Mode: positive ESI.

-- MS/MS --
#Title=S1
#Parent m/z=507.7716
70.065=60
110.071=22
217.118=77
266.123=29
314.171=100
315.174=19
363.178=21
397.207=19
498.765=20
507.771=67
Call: Fragments with one fitting formula: 70.065 C4H8N+. No formula scored well. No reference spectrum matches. RT = 3.6 min

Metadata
Organism: Burkholderia
Acquired on: impact
Preparation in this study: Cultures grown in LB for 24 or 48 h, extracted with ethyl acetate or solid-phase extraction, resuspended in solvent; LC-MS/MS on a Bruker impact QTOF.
Sample metadata: strain: Burkholderia cenocepacia K56-2; medium: LB; time: 24 h; extract: solid-phase extraction
Dataset: Burkholderia trimethoprim LB
Tags: Burkholderia, Trimethoprim
